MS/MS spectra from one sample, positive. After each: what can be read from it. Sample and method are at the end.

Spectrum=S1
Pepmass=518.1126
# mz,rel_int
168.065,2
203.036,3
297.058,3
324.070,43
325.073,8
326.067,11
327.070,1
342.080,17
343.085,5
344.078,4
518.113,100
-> Tentatively 1-hydroxymidazolam beta-glucuronide, O=C(O)C1OC(OCc2ncc3n2-c2ccc(Cl)cc2C(c2ccccc2F)=NC3)C(O)C(O)C1O or a related isomer (C24H21ClFN3O7, [M+H]+). Eluted at 2.8 min.
Peaks: 297.058 C17H11ClFN2+ | 342.080 C18H14ClFN3O+ | 518.113 precursor
Candidates for C24H21ClFN3O7 [M+H]+, with the chance of each: 1-hydroxymidazolam beta-glucuronide, O=C(O)C1OC(OCc2ncc3n2-c2ccc(Cl)cc2C(c2ccccc2F)=NC3)C(O)C(O)C1O: 0.67 | 4-hydroxymidazolam beta-glucuronide, Cc1ncc2n1-c1ccc(Cl)cc1C(c1ccccc1F)=NC2OC1OC(C(=O)O)C(O)C(O)C1O: 0.05 | something else: 0.28

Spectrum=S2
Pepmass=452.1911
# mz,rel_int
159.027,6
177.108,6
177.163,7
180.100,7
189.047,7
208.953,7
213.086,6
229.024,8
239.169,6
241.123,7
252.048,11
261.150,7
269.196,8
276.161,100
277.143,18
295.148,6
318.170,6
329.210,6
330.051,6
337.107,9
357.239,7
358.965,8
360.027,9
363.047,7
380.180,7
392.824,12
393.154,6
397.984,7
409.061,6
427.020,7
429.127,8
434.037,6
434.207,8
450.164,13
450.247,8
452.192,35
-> Tentative composition C22H30NO9+. A better scan would help confirm this. Eluted at 2.9 min.

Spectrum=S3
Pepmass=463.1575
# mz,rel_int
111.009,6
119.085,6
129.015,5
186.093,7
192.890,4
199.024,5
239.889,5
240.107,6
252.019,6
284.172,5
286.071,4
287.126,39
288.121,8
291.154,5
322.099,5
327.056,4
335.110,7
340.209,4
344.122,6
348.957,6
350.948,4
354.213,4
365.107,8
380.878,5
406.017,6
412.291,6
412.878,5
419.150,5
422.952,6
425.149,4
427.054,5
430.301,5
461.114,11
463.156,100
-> Tentative composition C21H28NaO10+. Eluted at 2.9 min.

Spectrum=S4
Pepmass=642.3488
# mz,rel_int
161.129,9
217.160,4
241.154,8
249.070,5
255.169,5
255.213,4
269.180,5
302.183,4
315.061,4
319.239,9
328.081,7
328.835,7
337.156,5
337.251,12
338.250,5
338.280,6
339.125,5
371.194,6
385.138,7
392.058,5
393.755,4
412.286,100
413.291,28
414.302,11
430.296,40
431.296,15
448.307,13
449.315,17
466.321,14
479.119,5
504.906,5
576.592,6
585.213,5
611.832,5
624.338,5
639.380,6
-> Tentatively CC(CCC(=O)NCC(=O)O)C1CCC2C3C(O)CC4CC(OC5OC(C(=O)O)C(O)C(O)C5O)CCC4(C)C3CC(O)C12C or a related isomer (C32H51NO12, [M+H]+). Likely class: Steroids and steroid derivatives. Eluted at 2.9 min.
Peaks: 315.061 C20H11O4+ | 319.239 C24H31+ | 328.081 C17H14NO6+ | 337.156 C25H21O+ | 337.251 C24H33O+ | 339.125 C13H23O10+ | 414.302 C26H40NO3+ | 430.296 C26H40NO4+ | 448.307 C26H42NO5+ | 624.338 C32H50NO11+ loss of H2O
Candidates for C32H51NO12 [M+H]+, with the chance of each: CC(CCC(=O)NCC(=O)O)C1CCC2C3C(O)CC4CC(OC5OC(C(=O)O)C(O)C(O)C5O)CCC4(C)C3CC(O)C12C: 0.24 | CC(CCC(=O)NCC(=O)O)C1CCC2C3CCC4CC(OC5OC(C(=O)O)C(O)C(O)C5O)CC(O)C4(C)C3CC(O)C12C: 0.09 | something else: 0.67

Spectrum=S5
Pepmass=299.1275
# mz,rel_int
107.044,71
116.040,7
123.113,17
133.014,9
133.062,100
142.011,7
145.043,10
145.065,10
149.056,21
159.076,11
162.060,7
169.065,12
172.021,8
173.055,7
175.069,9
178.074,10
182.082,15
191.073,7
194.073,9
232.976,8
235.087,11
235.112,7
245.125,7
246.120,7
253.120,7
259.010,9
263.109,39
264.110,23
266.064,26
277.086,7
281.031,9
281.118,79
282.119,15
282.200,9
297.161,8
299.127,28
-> [M+H]+ of C18H18O4; best candidate, uncertain: Enterolactone, O=C1OCC(Cc2cccc(O)c2)C1Cc1cccc(O)c1. Some main peaks are unassigned, so the spectrum may be mixed. Eluted at 2.9 min.

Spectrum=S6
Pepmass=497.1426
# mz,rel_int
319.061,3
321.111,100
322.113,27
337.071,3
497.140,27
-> C24H26NaO10+; most likely C24H26O10 as [M+Na]+. No structure assigned. Likely class: Lignan glycosides. Another ion of the same compound would help confirm this. Eluted at 2.9 min.

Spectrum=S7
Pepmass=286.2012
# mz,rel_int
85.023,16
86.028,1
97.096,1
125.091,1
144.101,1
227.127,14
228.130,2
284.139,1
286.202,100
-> The ion is C15H28NO4+. A better scan would help confirm this. Eluted at 2.9 min.

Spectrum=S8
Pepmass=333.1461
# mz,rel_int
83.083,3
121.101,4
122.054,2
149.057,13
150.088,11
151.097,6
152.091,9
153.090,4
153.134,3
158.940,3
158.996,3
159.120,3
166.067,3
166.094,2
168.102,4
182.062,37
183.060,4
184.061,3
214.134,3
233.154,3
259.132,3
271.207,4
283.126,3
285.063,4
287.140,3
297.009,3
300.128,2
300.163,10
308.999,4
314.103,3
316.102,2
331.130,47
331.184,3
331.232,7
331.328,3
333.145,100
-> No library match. Ranked ion formulas (unconfirmed): C14H25N2O5S+ 0.23. Eluted at 2.9 min.

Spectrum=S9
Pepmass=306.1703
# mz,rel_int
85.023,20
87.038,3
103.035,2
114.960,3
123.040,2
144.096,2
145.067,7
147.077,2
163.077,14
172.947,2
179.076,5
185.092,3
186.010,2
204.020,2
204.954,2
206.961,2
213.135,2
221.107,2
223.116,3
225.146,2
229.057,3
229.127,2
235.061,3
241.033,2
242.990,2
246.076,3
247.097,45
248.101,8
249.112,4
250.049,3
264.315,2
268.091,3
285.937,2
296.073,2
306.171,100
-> The ion is C17H24NO4+. A better scan would help confirm this. Eluted at 2.9 min.

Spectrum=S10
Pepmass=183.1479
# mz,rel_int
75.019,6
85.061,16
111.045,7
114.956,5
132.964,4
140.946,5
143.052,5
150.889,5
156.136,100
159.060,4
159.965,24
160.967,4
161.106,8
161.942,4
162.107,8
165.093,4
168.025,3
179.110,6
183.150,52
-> C10H19N2O+; most likely C10H18N2O as [M+H]+. No structure assigned. A better scan would help confirm this. Eluted at 3.0 min.
Peaks: 156.136 C9H18NO+ loss of HCN | 183.150 precursor

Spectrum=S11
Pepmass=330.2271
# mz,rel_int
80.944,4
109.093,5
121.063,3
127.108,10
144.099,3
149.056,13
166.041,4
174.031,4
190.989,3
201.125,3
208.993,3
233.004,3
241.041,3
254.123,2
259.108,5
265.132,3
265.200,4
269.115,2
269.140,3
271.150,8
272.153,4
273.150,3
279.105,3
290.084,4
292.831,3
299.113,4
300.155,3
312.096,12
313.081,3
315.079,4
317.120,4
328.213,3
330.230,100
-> The ion is C17H32NO5+. A better scan would help confirm this. Eluted at 3.0 min.

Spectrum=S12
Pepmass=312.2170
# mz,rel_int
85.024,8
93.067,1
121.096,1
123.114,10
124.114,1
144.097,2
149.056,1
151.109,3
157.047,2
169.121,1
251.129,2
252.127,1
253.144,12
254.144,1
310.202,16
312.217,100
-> Tentative composition C17H30NO4+. Eluted at 3.0 min.

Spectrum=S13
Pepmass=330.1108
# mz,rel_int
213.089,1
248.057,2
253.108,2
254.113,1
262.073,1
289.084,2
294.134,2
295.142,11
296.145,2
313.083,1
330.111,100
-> Tentative composition C16H17ClN5O+. Eluted at 3.0 min.
Peaks: 248.057 C12H11ClN3O+ loss of C4H6N2 | 253.108 C14H13N4O+ loss of C2H4ClN | 262.073 C13H13ClN3O+ loss of C3H4N2 | 289.084 C14H14ClN4O+ loss of C2H3N | 294.134 C16H16N5O+ loss of HCl | 313.083 C16H14ClN4O+ loss of NH3 | 330.111 precursor

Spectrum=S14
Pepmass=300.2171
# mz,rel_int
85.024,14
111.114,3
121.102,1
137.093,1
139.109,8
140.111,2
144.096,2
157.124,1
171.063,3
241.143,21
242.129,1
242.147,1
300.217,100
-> Tentative composition C16H30NO4+. A better scan would help confirm this. Eluted at 3.1 min.

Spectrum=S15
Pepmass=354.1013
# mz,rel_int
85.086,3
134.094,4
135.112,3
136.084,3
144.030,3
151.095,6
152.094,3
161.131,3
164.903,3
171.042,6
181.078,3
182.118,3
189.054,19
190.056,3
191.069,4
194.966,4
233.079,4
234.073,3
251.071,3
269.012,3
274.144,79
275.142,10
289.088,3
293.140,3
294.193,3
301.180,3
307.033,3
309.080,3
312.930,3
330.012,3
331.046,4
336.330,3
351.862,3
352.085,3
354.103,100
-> C16H20NO6S+; most likely C16H19NO6S as [M+H]+. No structure assigned. A better scan would help confirm this. Eluted at 3.1 min.
Peaks: 134.094 C9H12N+ | 151.095 C6H15O4+ | 171.042 C11H7O2+ | 189.054 C11H9O3+ | 191.069 C11H11O3+ | 233.079 C13H13O4+ | 234.073 C12H12NO4+ | 269.012 C11H9O6S+ loss of C5H11N | 274.144 C16H20NO3+ loss of SO3 | 354.103 precursor
Candidates for C16H19NO6S [M+H]+, with the chance of each: O=C(C=CC=Cc1ccc(OS(=O)(=O)O)c(O)c1)N1CCCCC1 (in silico): 0.07 | O=C(C=CC=Cc1ccc(O)c(OS(=O)(=O)O)c1)N1CCCCC1 (in silico): 0.07 | something else: 0.86

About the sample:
Sample origin: Homo sapiens
Instrument: maXis
Sample: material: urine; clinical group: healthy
Title: DrugMetabolism
Tags: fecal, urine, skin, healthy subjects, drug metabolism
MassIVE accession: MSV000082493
